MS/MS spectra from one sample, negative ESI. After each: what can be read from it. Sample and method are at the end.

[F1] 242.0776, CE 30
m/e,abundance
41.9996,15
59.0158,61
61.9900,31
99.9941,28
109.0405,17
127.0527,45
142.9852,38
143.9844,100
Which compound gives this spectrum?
Tentative composition C9H12N3O5-. A better scan would help confirm this. Observed at 323 s.

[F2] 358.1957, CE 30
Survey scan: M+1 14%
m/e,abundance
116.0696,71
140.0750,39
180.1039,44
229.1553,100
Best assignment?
Composition C16H28N3O6-; not identified further. A better scan would help confirm this. Observed at 324 s.

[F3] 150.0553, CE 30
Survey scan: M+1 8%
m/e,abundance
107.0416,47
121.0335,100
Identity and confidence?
Composition C8H8NO2-; not identified further. A better scan would help confirm this. Some main peaks are unassigned, so the spectrum may be mixed. Observed at 318 s.

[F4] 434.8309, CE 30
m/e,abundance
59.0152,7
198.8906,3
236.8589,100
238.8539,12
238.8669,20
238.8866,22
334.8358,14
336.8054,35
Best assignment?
Likely inorganic or metal-containing ion. (p = 0.80) The spectrum may be mixed. Observed at 323 s.

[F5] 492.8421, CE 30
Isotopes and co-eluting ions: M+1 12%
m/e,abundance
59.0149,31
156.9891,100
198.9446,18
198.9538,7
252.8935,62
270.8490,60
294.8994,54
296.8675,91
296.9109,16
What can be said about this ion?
Likely inorganic or metal-containing ion. (p = 0.80). Observed at 325 s.

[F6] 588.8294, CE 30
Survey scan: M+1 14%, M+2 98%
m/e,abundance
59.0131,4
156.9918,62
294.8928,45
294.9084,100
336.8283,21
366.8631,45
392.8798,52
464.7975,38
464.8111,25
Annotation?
Likely inorganic or metal-containing ion. A better scan would help confirm this. (p = 0.78). Observed at 327 s.

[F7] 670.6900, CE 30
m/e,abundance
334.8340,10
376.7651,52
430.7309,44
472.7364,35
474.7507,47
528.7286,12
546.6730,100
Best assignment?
Likely inorganic or metal-containing ion. A better scan would help confirm this. (p = 0.76). Observed at 327 s.

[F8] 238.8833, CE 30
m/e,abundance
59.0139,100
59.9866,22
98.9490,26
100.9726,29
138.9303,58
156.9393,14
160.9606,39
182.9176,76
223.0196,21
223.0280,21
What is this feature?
Likely inorganic or metal-containing ion. (p = 0.80) The spectrum may be mixed. Observed at 323 s.

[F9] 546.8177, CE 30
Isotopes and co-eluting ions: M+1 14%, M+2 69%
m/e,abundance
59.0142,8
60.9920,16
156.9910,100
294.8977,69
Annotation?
Likely inorganic or metal-containing ion. A better scan would help confirm this. (p = 0.78). Observed at 325 s.

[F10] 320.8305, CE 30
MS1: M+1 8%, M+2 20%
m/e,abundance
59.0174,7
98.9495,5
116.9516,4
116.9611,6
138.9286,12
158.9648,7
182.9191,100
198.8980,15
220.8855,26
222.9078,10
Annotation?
Likely inorganic or metal-containing ion. (p = 0.80). Observed at 323 s.

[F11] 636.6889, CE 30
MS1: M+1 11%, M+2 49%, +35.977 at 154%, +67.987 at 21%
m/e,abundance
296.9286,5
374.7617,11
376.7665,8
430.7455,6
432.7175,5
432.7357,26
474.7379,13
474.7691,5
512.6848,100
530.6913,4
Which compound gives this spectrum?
Likely inorganic or metal-containing ion. (p = 0.80). Observed at 327 s.

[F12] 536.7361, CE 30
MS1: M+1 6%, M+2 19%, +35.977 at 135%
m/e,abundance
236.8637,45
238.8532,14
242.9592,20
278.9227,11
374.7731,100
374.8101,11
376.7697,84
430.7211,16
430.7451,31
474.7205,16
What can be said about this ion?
Likely inorganic or metal-containing ion. (p = 0.80). Observed at 327 s.

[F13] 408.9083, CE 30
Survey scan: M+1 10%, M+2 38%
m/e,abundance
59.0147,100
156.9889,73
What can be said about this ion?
Reads as salt cluster ion (C5H8O14SNa2K-). A better scan would help confirm this. (p = 0.79). Observed at 326 s.

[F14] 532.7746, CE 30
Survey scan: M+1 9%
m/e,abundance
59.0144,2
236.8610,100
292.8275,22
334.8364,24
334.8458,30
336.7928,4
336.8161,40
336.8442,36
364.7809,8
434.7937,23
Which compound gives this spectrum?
Likely inorganic or metal-containing ion. A better scan would help confirm this. (p = 0.77). Observed at 325 s.

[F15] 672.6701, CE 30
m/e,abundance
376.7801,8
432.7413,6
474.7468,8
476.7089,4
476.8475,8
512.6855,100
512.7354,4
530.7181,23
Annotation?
Likely inorganic or metal-containing ion. (p = 0.80). Observed at 328 s.

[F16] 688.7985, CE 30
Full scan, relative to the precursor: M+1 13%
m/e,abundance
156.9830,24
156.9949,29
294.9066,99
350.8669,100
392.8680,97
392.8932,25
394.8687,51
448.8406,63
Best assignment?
Likely inorganic or metal-containing ion. A better scan would help confirm this. (p = 0.78). Observed at 328 s.

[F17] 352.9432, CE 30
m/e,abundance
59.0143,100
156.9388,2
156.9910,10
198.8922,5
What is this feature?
Reads as salt cluster ion (C6H12O10PK2-). (p = 0.96) The spectrum may be mixed. Observed at 327 s.

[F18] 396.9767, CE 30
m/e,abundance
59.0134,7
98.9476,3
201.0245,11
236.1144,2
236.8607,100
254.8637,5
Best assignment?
Likely inorganic or metal-containing ion. (p = 0.80) The spectrum may be mixed. Observed at 326 s.

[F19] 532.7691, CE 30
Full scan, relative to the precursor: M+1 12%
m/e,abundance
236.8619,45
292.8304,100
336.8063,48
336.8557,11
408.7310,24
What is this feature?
Likely inorganic or metal-containing ion. A better scan would help confirm this. (p = 0.78). Observed at 324 s.

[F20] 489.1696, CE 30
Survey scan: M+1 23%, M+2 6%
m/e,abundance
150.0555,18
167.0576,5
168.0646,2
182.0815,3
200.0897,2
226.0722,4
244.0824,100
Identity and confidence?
The ion at 244.0824 would be the monomer if this is a proton-bound dimer. Candidate ion formulas, none certain: C20H29N2O12- (94% of fragment height). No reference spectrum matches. Observed at 319 s.

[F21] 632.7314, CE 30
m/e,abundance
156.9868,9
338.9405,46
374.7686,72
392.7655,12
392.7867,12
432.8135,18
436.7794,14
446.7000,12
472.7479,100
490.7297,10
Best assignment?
Likely inorganic or metal-containing ion. (p = 0.80). Observed at 325 s.

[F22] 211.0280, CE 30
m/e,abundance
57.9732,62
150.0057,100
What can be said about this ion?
Composition C7H7N4O2S-; not identified further. A better scan would help confirm this. Some main peaks are unassigned, so the spectrum may be mixed. The spectrum may be mixed. Observed at 321 s.

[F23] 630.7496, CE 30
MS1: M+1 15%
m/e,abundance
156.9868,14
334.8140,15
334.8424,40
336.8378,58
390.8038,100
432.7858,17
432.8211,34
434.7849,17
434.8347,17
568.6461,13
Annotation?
Likely inorganic or metal-containing ion. (p = 0.80). Observed at 325 s.

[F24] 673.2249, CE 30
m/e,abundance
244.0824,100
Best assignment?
Tentative composition C25H41N2O19-. A better scan would help confirm this. (p = 0.75). Observed at 317 s.
Peaks: 244.0824 C10H14NO6-

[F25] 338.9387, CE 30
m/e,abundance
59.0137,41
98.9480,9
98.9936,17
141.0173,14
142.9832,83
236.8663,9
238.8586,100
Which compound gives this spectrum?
Likely inorganic or metal-containing ion. (p = 0.80) The spectrum may be mixed. Observed at 328 s.

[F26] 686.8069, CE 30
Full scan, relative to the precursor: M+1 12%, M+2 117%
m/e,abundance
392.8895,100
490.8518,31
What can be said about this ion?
Likely inorganic or metal-containing ion. A better scan would help confirm this. (p = 0.78). Observed at 328 s.

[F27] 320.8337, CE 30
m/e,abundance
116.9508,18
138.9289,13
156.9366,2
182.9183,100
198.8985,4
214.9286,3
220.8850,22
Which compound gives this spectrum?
Likely inorganic or metal-containing ion. (p = 0.80). Observed at 322 s.

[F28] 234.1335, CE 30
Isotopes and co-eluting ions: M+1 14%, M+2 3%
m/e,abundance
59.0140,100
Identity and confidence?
Likely formula C10H21NO5 ([M-H]-, ion C10H20NO5-). A better scan would help confirm this. (p = 0.73). Observed at 325 s.
Peaks: 59.0140 C2H3O2-

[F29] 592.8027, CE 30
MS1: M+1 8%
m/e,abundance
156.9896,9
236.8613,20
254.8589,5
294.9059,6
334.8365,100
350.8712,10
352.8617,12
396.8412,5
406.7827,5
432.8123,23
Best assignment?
Likely inorganic or metal-containing ion. (p = 0.80). Observed at 327 s.

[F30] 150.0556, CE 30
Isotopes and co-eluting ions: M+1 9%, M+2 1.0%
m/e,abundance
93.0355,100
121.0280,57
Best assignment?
Composition C8H8NO2-; not identified further. A better scan would help confirm this. Observed at 318 s.

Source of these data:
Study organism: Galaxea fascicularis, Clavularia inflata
Mass spectrometer: ABI Sciex 6600 TripleTOF
Treatment: heat stress (33 °C)
Time: 72 h
Method: HILIC, negative mode
Material: whole coral holobiont
Sample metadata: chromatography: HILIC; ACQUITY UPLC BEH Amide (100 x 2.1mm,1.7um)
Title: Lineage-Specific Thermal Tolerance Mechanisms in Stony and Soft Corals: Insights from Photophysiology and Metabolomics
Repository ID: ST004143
